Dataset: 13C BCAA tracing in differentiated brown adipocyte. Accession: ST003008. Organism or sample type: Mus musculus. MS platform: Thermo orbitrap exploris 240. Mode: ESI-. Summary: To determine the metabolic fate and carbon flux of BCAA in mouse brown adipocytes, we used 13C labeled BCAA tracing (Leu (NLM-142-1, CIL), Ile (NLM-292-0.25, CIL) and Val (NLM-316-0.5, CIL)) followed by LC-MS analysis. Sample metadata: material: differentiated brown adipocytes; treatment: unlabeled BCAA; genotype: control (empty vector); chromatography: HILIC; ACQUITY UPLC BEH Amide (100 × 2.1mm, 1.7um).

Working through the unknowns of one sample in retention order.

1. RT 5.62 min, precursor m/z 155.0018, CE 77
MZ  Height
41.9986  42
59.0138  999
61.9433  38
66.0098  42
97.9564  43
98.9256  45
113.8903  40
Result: Tentative composition C3H7O5S-. This scan alone may not settle the call. Estimated probability 0.82.
Peak assignments: 59.0138: C2H3O2- (loss of CH4O3S)

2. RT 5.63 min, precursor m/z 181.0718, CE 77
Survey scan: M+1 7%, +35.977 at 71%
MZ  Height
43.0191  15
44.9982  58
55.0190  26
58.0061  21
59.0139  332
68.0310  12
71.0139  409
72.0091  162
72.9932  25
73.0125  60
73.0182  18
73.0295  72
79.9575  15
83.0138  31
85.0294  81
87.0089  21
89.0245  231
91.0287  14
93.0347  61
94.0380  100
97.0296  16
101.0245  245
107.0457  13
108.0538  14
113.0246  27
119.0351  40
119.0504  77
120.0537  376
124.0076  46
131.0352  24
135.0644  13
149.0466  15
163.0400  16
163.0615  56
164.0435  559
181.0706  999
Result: Composition C6H13O6-; not identified further. Estimated probability 1.00.
Chance of each structure for C6H14O6 [M-H]-: Mannitol, OCC(O)C(O)C(O)C(O)CO (0.28) | 3-(hydroxymethyl)pentane-1,2,3,4,5-pentol, OCC(O)C(O)(CO)C(O)CO (0.04) | something else (0.68)
Peak assignments: 44.9982: CHO2- | 55.0190: C3H3O- | 59.0139: C2H3O2- | 71.0139: C3H3O2- | 72.9932: C2HO3- | 73.0295: C3H5O2- | 83.0138: C4H3O2- (loss of C2H10O4) | 85.0294: C4H5O2- (loss of C2H8O4) | 89.0245: C3H5O3- (loss of C3H8O3) | 101.0245: C4H5O3- (loss of C2H8O3) | 113.0246: C5H5O3- (loss of CH8O3) | 119.0351: C4H7O4- (loss of C2H6O2) | 131.0352: C5H7O4- (loss of CH6O2) | 163.0615: C6H11O5- (loss of H2O) | 181.0706: C6H13O6- precursor

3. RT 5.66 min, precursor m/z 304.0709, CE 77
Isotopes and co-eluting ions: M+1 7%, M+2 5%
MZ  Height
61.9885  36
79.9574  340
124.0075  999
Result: Candidate ion formulas, none certain: C8H18NO9S-, score 0.62. Top candidate: [M-H]- of C8H19NO9S. Neutral losses: C6H12O6 to 124.0075.

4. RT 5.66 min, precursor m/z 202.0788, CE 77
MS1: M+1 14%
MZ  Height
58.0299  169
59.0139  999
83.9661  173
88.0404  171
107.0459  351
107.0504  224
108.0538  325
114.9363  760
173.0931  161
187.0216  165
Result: No annotation.

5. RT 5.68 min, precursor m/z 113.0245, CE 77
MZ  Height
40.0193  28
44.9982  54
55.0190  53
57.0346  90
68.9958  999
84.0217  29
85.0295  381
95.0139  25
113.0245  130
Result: Likely formula C5H6O3 ([M-H]-, ion C5H5O3-). Much of the strong signal is not assigned to this ion. The spectrum may be mixed.

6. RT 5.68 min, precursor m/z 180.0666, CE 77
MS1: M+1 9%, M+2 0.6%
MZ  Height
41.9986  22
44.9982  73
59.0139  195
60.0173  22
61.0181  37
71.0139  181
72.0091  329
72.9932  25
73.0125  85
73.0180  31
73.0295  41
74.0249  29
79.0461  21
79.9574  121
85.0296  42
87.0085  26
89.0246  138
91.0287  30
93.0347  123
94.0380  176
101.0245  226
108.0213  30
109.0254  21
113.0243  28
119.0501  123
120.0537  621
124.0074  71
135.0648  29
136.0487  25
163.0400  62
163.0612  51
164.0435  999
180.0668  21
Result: Composition C9H10NO3-; not identified further. Much of the strong signal is not assigned to this ion.

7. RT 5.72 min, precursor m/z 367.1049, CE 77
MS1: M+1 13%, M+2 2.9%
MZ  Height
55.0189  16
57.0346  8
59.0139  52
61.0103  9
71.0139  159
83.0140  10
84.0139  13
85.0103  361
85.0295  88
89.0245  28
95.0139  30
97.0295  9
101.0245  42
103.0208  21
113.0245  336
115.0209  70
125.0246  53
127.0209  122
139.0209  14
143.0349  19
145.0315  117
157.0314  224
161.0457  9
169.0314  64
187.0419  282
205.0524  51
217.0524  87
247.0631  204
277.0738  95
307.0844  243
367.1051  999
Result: Neutral losses: C2H4O2 to 307.0844, C6H10O5 to 205.0524, C6H12O6 to 187.0419. Small ions: 143.0349 C6H7O4-, 125.0246 C6H5O3-, 113.0245 C5H5O3-, 101.0245 C4H5O3-, 95.0139 C5H3O2-, 89.0245 C3H5O3-, 85.0295 C4H5O2-, 71.0139 C3H3O2-, 59.0139 C2H3O2-.

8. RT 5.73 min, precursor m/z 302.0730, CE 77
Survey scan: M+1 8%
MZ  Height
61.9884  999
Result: Tentative composition C8H16NO11-. Another ion of the same compound would help confirm this. Estimated probability 0.73.
